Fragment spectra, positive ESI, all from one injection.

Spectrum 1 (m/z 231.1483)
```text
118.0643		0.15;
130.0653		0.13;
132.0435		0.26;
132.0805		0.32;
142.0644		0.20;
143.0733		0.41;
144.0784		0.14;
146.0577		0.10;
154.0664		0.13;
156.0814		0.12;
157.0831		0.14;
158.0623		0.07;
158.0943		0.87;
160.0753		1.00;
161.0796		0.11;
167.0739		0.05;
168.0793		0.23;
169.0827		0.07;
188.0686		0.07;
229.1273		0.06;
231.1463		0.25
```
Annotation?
Best ion formula, uncertain: C14H19N2O+. (p = 0.86). Retention 113 s.
Peak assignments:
  118.0643 C8H8N+
  130.0653 C9H8N+
  132.0435 C8H6NO+ (C6H13N lost)
  132.0805 C9H10N+ (C5H9NO lost)
  142.0644 C10H8N+ (C4H11NO lost)
  143.0733 C10H9N+•
  160.0753 C10H10NO+ (C4H9N lost)
  168.0793 C12H10N+ (C2H9NO lost)
  231.1463 C14H19N2O+ precursor

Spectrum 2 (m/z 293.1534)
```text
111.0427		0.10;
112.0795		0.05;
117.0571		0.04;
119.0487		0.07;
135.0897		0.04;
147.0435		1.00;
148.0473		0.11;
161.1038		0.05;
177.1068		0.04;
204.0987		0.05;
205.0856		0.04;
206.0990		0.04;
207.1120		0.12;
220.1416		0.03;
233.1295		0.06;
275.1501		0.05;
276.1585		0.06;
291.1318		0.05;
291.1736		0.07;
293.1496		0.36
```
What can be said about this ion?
Candidate ion formulas, none certain: C12H25N2O4S+ (score 0.10, explains 52%). Retention 84 s.

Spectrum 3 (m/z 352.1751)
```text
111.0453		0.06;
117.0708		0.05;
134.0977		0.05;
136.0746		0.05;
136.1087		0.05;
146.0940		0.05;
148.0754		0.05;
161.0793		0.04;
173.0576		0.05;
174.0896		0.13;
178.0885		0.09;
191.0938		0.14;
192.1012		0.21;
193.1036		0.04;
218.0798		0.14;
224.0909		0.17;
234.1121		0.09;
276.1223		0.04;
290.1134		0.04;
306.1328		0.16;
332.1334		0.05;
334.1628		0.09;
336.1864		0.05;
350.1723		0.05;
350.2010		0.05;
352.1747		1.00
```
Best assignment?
Precursor loses H2O to 334.1628, C2H6O to 306.1328. Retention 83 s.

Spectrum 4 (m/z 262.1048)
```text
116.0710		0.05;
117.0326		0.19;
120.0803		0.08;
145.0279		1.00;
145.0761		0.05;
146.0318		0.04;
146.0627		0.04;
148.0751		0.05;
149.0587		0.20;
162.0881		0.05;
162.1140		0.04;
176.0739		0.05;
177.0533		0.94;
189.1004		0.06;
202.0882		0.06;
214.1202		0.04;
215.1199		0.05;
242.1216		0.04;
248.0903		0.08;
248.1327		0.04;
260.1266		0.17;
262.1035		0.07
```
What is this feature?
Fragments with one fitting formula: 120.0803 C8H10N+, 116.0710 C5H10NO2+. Retention 118 s.

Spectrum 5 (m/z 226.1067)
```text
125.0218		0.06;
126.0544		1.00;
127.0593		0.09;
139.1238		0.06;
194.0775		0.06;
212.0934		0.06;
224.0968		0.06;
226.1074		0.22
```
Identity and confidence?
Best ion formula, uncertain: C11H16NO4+. (p = 0.71). Retention 102 s.
Peak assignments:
  126.0544 C6H8NO2+
  226.1074 C11H16NO4+ precursor

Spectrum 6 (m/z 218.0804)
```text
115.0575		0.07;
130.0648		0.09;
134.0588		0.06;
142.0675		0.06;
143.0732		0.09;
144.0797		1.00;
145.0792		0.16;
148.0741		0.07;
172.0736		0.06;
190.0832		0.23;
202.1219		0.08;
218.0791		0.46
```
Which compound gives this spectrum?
C12H12NO3+; most likely C12H11NO3 as [M+H]+. No structure assigned. (p = 0.71). Retention 99 s.
Peak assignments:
  130.0648 C9H8N+ (C3H4O3 lost)
  134.0588 C8H8NO+ (C4H4O2 lost)
  144.0797 C10H10N+ (C2H2O3 lost)
  218.0791 C12H12NO3+ precursor

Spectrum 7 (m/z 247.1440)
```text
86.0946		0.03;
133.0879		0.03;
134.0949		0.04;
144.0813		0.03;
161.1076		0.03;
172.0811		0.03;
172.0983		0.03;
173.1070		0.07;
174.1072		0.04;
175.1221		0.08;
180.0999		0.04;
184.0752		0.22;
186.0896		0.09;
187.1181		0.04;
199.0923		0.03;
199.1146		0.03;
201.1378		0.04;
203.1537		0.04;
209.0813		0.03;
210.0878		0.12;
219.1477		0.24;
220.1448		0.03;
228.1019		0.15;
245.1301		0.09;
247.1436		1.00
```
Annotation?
Precursor loses CO to 219.1477, CO2 to 203.1537, CH2O2 to 201.1378. Candidate ion formulas, none certain: C14H19N2O2+ (score 0.68, explains 48%). Under C14H19N2O2+: fragments: 219.1477 C13H19N2O+, 203.1537 C13H19N2+, 201.1378 C13H17N2+, 184.0752 C12H10NO+, 175.1221 C11H15N2+, 173.1070 C11H13N2+, 161.1076 C10H13N2+, 144.0813 C10H10N+. Retention 108 s.

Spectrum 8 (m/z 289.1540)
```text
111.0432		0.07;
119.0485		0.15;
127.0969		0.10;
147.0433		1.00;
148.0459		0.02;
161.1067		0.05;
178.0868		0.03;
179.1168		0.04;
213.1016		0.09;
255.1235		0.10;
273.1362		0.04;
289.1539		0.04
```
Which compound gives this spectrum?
Best ion formula, uncertain: C16H21N2O3+. (p = 0.60). Retention 95 s.
Peak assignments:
  111.0432 C6H7O2+
  119.0485 C8H7O+
  147.0433 C9H7O2+
  161.1067 C10H13N2+
  179.1168 C10H15N2O+
  213.1016 C13H13N2O+ (C3H8O2 lost)
  289.1539 C16H21N2O3+ precursor

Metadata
Source given for the study: food metagenome
MS platform: maXis
This injection: setting: solid material, frozen; food category: food_source_plant; method: C18 reverse phase UHPLC, ESI positive, Bruker maXis impact HD; extract: ethanol-water (19:1); material: Grain_mixture_only_brewing
Project: GFOP - Food - Beverage - Data set 1
Keywords: GFOP, Food, Beverage, FoodOmics, untargeted metabolomics
